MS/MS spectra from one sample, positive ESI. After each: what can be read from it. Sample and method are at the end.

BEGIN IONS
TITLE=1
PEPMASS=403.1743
157.102 62 C12H13+
265.123 69 C18H17O2+
279.139 74 C19H19O2+
283.134 69 C18H19O3+
311.164 58 C20H23O3+ loss of C2H4O4
325.143 71 C20H21O4+ loss of C2H6O3
343.154 68 C20H23O5+ loss of C2H4O2
343.191 77
353.176 60
357.170 68 C21H25O5+ loss of CH2O2
371.149 60 C21H23O6+ loss of CH4O
385.159 84
385.202 77
403.173 999 C22H27O7+ (precursor)
END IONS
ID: Ion formula C22H27O7+; adduct and structure open. tR 427 s.
Chance of each structure for C22H26O7 [M+H]+: COC(=O)C1C2C3(CCC(OC(C)=O)C2(C)C(=O)O3)C2CCC3=C(C)C(=O)C12C3 4%; COC(=O)C1C2C3(C)C=CCC2(OC3=O)C2CCC3(OC(C)=O)CC12CC31CO1 4%; C=C1CC23CC1CCC2C12OC(=O)C(C)(C4OC4C1OC(C)=O)C2C3C(=O)OC 4%; other 88%

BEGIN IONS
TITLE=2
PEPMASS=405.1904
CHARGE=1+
225.128 118 C16H17O+
239.143 132 C17H19O+
253.122 126 C17H17O2+
267.138 177 C18H19O2+
281.153 123 C19H21O2+
285.149 188 C18H21O3+
299.164 153 C19H23O3+
309.149 147 C20H21O3+ loss of C2H8O4
313.143 125 C19H21O4+ loss of C3H8O3
327.160 255 C20H23O4+ loss of C2H6O3
369.169 134 C22H25O5+ loss of 2 H2O
373.165 126 C21H25O6+ loss of CH4O
387.178 260
405.190 999 C22H29O7+ (precursor)
END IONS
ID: Likely formula C22H28O7 ([M+H]+, ion C22H29O7+). tR 416 s.

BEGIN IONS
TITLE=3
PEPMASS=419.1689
145.101 64 C11H13+
225.128 70 C16H17O+
267.138 69 C18H19O2+
281.155 88 C19H21O2+
313.144 69 C19H21O4+
313.181 74
323.164 65
341.175 113
355.191 69
359.185 77
369.170 70
387.142 82 C19H24NaO7+ loss of CH4O
401.196 72
419.168 999 C20H28NaO8+ (precursor)
END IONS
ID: Likely formula C20H28O8 ([M+Na]+, ion C20H28NaO8+). This ion alone may not settle the call. tR 425 s.

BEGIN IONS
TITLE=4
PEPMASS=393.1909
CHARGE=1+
227.143 413 C16H19O+
241.123 472 C16H17O2+
255.138 566 C17H19O2+
269.152 467 C18H21O2+
283.133 395 C18H19O3+
287.165 413 C18H23O3+
297.149 422 C19H21O3+ loss of C2H8O4
301.144 497 C18H21O4+ loss of C3H8O3
315.159 687 C19H23O4+ loss of C2H6O3
333.171 465 C19H25O5+ loss of C2H4O2
343.154 556 C20H23O5+ loss of CH6O2
361.165 406 C20H25O6+ loss of CH4O
375.181 579 C21H27O6+ loss of H2O
393.192 999 C21H29O7+ (precursor)
END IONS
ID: Likely formula C21H28O7 ([M+H]+, ion C21H29O7+). tR 414 s.

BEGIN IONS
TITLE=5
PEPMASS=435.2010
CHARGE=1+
135.081 622 C9H11O+
171.117 618 C13H15+
173.096 641 C12H13O+
199.111 660 C14H15O+
213.127 695 C15H17O+
269.118 642 C17H17O3+
297.149 879 C19H21O3+
315.160 701 C19H23O4+
325.143 759 C20H21O4+
339.160 783 C21H23O4+ loss of C2H8O4
357.170 982 C21H25O5+ loss of C2H6O3
371.186 648 C22H27O5+ loss of CH2O2 + H2O
403.179 977
417.189 999 C23H29O7+ loss of H2O
END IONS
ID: Likely formula C23H30O8 ([M+H]+, ion C23H31O8+). tR 429 s.

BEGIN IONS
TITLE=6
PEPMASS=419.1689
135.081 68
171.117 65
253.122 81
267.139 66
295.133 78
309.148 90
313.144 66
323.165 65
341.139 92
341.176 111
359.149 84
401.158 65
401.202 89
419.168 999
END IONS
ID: Reads as metal adduct ion. tR 419 s.

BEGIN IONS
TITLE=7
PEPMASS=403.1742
157.101 68 C12H13+
283.134 56 C18H19O3+
283.170 57 C19H23O2+
293.154 50 C20H21O2+
311.129 56 C19H19O4+ loss of C3H8O3
325.144 55 C20H21O4+ loss of C2H6O3
329.176 44 C20H25O4+ loss of C2H2O3
343.154 60 C20H23O5+ loss of C2H4O2
343.190 64
357.170 59 C21H25O5+ loss of CH2O2
371.148 73 C21H23O6+ loss of CH4O
385.163 59
385.204 81
403.173 999 C22H27O7+ (precursor)
END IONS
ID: Best ion formula, uncertain: C22H27O7+. tR 420 s.
Chance of each structure for C22H26O7 [M+H]+: COC(=O)C1=CCCC2C1C(C(=O)OC)CC(C)C21CC(c2ccoc2)OC1=O 5%; COC(=O)C1=CCCC2C1(C(=O)OC)CCC(C)C21CC(c2ccoc2)OC1=O 4%; C=C(C)C1CC(=O)C2(C(=O)OC)C(OC)C(=O)C3=C(C)CC4OC(=O)C(C34)C2C1 4%; other 87%

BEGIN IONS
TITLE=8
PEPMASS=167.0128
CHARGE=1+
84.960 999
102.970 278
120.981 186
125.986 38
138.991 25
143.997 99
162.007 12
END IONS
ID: Reads as inorganic or metal-containing ion. tR 412 s.

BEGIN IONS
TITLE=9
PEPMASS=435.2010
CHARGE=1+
241.123 156 C16H17O2+
255.102 139 C16H15O3+
269.154 150 C18H21O2+
283.133 139 C18H19O3+
297.149 211 C19H21O3+
311.164 166 C20H23O3+
325.143 175 C20H21O4+
339.159 139 C21H23O4+ loss of C2H8O4
343.154 150 C20H23O5+ loss of C3H8O3
357.170 208 C21H25O5+ loss of C2H6O3
403.136 140
403.177 159
417.194 205
435.204 999 C23H31O8+ (precursor)
END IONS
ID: Likely formula C23H30O8 ([M+H]+, ion C23H31O8+). tR 417 s.

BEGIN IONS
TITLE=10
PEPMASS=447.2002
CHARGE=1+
107.085 563 C8H11+
109.065 511 C7H9O+
119.086 691 C9H11+
143.086 484 C11H11+
145.101 539 C11H13+
171.117 584 C13H15+
201.091 499 C13H13O2+
211.112 556 C15H15O+
267.140 488
309.148 602 C20H21O3+
341.176 563 C21H25O4+
369.169 774 C22H25O5+ loss of C2H6O3
415.179 999
429.191 815 C24H29O7+ loss of H2O
END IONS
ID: Likely formula C24H30O8 ([M+H]+, ion C24H31O8+). This scan alone may not settle the call. tR 424 s.

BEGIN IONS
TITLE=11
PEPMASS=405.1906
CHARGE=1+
211.112 121 C15H15O+
225.128 145 C16H17O+
253.122 153 C17H17O2+
267.138 139 C18H19O2+
281.154 139 C19H21O2+
285.149 167 C18H21O3+
299.165 148 C19H23O3+
309.148 128 C20H21O3+ loss of C2H8O4
327.160 173 C20H23O4+ loss of C2H6O3
345.170 124 C20H25O5+ loss of C2H4O2
359.185 132 C21H27O5+ loss of CH2O2
373.167 152
387.178 225
405.191 999 C22H29O7+ (precursor)
END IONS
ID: Ion formula C22H29O7+; adduct and structure open. tR 428 s.

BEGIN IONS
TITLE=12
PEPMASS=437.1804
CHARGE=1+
227.107 101 C15H15O2+
253.123 97 C17H17O2+
257.118 101 C16H17O3+
267.103 99
313.144 97 C19H21O4+
327.160 146 C20H23O4+
341.176 117
359.148 129 C20H23O6+ loss of C2H6O3
359.187 101
369.171 95
387.183 109
405.148 132
419.208 97
437.181 999 C22H29O9+ (precursor)
END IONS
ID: Likely formula C22H28O9 ([M+H]+, ion C22H29O9+). tR 413 s.

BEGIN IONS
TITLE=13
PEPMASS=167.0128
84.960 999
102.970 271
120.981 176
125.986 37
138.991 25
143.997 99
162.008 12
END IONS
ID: Reads as inorganic or metal-containing ion. tR 418 s.

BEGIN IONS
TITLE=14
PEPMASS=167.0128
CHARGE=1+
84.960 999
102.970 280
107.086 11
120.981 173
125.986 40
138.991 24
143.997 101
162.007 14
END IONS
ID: Reads as inorganic or metal-containing ion. tR 424 s.

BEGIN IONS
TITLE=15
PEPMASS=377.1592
211.112 109 C15H15O+
239.143 115 C17H19O+
257.117 116 C16H17O3+
257.153 131 C17H21O2+
271.133 143 C17H19O3+
299.128 143 C18H19O4+ loss of C2H6O3
299.164 164 C19H23O3+ loss of CH2O4
313.180 110
317.139 155 C18H21O5+ loss of C2H4O2
327.159 119
331.191 119
345.137 113
359.186 216
377.158 999 C20H25O7+ (precursor)
END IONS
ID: Ion formula C20H25O7+; adduct and structure open. tR 410 s.

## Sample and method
Source given for the study: environmental samples
Mass spectrometer: Q Exactive
Preparation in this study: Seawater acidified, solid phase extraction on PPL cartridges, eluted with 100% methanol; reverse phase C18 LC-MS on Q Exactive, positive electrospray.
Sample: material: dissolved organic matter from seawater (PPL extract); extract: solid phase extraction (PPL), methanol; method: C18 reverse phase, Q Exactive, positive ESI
Title: Lab ETNP 2017 and 2018
Accession: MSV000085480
